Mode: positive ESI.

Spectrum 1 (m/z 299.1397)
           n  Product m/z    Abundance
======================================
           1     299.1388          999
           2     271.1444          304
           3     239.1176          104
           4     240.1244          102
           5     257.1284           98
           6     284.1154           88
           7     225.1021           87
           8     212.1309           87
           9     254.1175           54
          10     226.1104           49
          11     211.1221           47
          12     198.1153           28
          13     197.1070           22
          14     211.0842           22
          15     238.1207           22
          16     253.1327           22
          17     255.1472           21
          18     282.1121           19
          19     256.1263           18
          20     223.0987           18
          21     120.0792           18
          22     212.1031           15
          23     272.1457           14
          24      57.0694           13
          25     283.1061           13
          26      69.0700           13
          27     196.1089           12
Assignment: Mass differences fit CO to 271.1444, C2H2O to 257.1284, CH3NO to 254.1175, C2H4O2 to 239.1176.

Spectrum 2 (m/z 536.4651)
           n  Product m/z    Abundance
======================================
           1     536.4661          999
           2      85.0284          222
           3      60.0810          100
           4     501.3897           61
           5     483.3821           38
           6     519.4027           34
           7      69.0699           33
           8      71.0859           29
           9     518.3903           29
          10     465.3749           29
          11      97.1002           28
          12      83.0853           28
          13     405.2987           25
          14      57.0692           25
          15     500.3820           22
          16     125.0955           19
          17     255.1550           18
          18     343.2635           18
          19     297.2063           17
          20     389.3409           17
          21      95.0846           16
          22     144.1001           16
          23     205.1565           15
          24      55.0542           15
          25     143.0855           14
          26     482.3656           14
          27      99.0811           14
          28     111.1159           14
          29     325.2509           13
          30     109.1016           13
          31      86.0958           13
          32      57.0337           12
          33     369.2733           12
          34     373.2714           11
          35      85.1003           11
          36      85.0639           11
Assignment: Small ions: 85.0284 C4H5O2+, 69.0699 C5H9+, 60.0810 C3H10N+.

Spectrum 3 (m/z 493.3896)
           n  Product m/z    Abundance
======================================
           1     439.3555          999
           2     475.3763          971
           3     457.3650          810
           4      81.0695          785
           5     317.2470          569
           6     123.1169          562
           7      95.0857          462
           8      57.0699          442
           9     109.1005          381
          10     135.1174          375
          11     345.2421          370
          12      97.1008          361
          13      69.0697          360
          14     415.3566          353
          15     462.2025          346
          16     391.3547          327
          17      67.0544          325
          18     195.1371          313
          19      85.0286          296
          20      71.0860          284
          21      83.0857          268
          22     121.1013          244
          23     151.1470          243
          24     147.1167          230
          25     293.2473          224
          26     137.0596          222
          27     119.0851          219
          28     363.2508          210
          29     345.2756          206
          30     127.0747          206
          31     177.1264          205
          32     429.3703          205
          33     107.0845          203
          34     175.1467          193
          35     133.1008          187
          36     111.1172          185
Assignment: Mass differences fit H2O to 475.3763, 3 H2O to 439.3555. Ion formula probably C30H53O5+. Confidence 0.87.

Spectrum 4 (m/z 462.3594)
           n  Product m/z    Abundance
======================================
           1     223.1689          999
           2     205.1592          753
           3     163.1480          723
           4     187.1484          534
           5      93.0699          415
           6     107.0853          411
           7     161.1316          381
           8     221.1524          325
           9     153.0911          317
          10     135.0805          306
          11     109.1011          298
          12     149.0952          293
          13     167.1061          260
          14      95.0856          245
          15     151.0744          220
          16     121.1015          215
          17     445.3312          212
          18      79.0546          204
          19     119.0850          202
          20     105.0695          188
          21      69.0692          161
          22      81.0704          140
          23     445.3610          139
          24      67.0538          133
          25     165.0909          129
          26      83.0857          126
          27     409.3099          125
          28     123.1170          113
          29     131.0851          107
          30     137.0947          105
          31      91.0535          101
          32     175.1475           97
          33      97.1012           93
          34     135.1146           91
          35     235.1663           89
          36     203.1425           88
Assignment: Mass differences fit NH3 to 445.3312. Fragments: 223.1689 C14H23O2+, 205.1592 C14H21O+. Ion formula probably C28H48NO4+. Confidence 0.88.

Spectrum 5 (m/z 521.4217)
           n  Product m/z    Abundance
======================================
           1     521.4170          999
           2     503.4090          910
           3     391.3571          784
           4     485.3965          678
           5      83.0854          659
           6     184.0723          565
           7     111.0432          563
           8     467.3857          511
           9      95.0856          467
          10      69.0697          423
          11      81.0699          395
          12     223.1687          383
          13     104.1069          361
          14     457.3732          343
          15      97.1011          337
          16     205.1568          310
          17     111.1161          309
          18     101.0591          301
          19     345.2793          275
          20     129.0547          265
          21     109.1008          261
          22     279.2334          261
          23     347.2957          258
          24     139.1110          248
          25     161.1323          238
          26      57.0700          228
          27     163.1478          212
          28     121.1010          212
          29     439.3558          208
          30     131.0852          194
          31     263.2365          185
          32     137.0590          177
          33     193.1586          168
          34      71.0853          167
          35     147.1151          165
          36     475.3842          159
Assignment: Mass differences fit H2O to 503.4090. Small ions: 95.0856 C7H11+, 83.0854 C6H11+, 69.0697 C5H9+.

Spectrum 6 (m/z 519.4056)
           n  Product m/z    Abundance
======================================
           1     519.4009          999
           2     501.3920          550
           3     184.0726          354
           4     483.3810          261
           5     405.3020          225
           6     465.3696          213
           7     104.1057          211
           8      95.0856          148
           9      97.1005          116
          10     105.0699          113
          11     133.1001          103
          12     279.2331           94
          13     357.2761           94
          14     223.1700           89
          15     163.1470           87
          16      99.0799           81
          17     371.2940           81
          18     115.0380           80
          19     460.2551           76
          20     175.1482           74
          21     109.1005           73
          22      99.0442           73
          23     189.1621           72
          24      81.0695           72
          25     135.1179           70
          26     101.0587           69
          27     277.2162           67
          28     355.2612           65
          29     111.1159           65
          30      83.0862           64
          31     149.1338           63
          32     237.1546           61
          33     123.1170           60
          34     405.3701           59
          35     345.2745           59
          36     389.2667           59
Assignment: Small ions: 105.0699 C8H9+, 97.1005 C7H13+, 95.0856 C7H11+.

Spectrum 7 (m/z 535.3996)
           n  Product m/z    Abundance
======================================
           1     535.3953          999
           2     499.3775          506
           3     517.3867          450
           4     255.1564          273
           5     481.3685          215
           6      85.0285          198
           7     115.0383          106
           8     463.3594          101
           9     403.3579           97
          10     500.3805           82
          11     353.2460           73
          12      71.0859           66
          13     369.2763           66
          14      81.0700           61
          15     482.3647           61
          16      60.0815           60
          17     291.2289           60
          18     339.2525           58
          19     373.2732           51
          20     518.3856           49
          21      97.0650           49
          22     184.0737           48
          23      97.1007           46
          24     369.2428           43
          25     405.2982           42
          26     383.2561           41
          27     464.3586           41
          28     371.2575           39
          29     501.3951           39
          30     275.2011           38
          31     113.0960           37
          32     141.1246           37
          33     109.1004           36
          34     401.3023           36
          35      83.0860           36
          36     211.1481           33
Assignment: Mass differences fit H2O to 517.3867, 2 H2O to 499.3775. Ion formula probably C32H55O6+. The call may need more than this one scan. Confidence 0.55.

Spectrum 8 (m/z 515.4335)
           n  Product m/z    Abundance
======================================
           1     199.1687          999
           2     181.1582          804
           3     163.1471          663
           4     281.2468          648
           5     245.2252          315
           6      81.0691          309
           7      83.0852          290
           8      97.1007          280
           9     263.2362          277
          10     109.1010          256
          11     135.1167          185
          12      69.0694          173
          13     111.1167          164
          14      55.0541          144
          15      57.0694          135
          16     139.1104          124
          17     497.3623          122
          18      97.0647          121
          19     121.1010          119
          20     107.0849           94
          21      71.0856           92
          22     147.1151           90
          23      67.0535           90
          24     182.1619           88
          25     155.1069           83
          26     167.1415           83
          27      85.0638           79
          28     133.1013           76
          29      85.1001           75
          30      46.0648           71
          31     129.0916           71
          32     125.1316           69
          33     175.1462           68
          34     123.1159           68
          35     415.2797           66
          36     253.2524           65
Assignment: Ion formula probably C30H59O6+. Confidence 0.65.

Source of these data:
Organism: Homo sapiens
Acquired on: 6545 Q-TOF LC/MS
Dose: 25 uL injection
Study: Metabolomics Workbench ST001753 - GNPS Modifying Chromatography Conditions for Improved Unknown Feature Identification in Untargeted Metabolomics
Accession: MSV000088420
